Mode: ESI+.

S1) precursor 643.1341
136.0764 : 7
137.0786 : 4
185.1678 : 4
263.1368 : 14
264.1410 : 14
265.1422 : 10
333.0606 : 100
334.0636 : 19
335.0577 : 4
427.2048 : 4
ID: Ion formula C24H28N8NaO8S2+; adduct and structure open. This scan alone may not settle the call. Estimated probability 0.95. RT 4.4 min.
Peak formulas, by exact mass: 136.0764 C8H10NO+

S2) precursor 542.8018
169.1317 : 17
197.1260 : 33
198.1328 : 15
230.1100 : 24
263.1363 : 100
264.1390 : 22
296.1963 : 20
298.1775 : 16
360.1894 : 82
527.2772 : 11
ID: Formula: undetermined. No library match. RT 4.4 min.

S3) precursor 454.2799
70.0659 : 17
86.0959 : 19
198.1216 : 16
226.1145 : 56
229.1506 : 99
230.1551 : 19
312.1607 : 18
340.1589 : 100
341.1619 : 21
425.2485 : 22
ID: By mass alone: 86.0959 C5H12N+, 70.0659 C4H8N+. Often a marker: 86.0959 (leucine or isoleucine immonium), 70.0659 (proline immonium); isomers are possible. Formula: undetermined. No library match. RT 4.6 min.

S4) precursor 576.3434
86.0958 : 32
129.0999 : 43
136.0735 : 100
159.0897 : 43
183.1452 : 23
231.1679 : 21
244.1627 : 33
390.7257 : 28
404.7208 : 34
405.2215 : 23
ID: By mass alone: 86.0958 C5H12N+. Often a marker: 86.0958 (leucine or isoleucine immonium); isomers are possible. Formula: undetermined. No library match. RT 4.6 min.

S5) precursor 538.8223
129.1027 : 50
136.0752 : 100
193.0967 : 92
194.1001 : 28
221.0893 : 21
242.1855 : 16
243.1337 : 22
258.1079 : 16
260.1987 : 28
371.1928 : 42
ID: By mass alone: 129.1027 C6H13N2O+. Formula: undetermined. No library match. RT 4.7 min.

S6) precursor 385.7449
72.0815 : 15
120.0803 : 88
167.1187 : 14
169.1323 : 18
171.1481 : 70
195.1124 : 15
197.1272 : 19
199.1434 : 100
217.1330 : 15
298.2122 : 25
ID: By mass alone: 167.1187 C9H15N2O+, 120.0803 C8H10N+, 72.0815 C4H10N+. Often a marker: 120.0803 (phenylalanine immonium); isomers are possible. Formula: undetermined. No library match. RT 4.8 min.

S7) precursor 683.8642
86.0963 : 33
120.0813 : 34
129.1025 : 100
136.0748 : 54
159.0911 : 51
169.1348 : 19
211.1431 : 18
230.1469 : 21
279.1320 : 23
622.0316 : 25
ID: By mass alone: 129.1025 C6H13N2O+, 120.0813 C8H10N+, 86.0963 C5H12N+. Often a marker: 120.0813 (phenylalanine immonium), 86.0963 (leucine or isoleucine immonium); isomers are possible. Formula: undetermined. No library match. RT 4.8 min.

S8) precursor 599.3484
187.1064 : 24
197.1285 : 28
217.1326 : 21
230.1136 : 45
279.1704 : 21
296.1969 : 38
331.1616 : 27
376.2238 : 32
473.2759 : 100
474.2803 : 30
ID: Formula: undetermined. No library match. RT 4.8 min.

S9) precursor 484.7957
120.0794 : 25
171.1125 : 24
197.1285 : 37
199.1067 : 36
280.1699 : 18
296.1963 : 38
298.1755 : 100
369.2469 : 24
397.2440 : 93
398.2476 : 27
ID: Formula: undetermined. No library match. RT 4.8 min.

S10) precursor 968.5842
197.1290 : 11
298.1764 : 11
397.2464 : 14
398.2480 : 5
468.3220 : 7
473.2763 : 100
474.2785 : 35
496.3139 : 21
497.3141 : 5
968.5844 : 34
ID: C49H78N9O11+; most likely C49H77N9O11 as [M+H]+. No structure assigned. Estimated probability 0.89. RT 4.9 min.
Ranked candidates for C49H77N9O11 [M+H]+: CC(C)CC(NC(=O)C(Cc1ccccc1)NC(=O)C1CCCN1C(=O)C1CCCN1C(=O)C(NC(=O)C(NC(=O)C(NC(=O)C1CCCN1C(=O)C(N)C(C)O)C(C)C)C(C)C)C(C)C)C(=O)O: 0.38 | none of these: 0.62
Peak formulas, by exact mass: 968.5844 precursor | 197.1290 C10H17N2O2+

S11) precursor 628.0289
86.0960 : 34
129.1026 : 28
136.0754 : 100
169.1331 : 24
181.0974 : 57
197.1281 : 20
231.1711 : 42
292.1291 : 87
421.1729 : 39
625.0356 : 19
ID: By mass alone: 129.1026 C6H13N2O+, 86.0960 C5H12N+. Often a marker: 86.0960 (leucine or isoleucine immonium); isomers are possible. Formula: undetermined. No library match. RT 4.9 min.

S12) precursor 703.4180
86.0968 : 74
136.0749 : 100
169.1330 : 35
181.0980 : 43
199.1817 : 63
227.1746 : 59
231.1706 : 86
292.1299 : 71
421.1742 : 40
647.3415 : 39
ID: By mass alone: 86.0968 C5H12N+. Often a marker: 86.0968 (leucine or isoleucine immonium); isomers are possible. Formula: undetermined. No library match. RT 5.1 min.

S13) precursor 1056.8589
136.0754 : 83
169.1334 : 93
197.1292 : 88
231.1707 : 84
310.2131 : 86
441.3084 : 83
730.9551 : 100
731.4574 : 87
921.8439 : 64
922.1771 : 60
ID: Formula: undetermined. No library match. RT 5.1 min.

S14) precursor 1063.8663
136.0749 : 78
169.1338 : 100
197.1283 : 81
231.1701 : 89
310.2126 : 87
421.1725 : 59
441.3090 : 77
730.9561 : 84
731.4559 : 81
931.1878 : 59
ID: By mass alone: 169.1338 C9H17N2O+. Formula: undetermined. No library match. RT 5.2 min.

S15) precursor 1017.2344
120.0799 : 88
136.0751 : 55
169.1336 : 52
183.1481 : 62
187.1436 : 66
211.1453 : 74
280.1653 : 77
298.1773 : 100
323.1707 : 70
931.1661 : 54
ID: Formula: undetermined. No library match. RT 5.4 min.

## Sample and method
Source given for the study: food metagenome
Mass spectrometer: maXis
Material: Cheese_goat_hard
Extract: ethanol-water (19:1)
Method: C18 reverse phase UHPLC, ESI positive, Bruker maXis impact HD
Setting: solid material, frozen
Data set: GFOP - Food - Beverage - Data set 1
Tags: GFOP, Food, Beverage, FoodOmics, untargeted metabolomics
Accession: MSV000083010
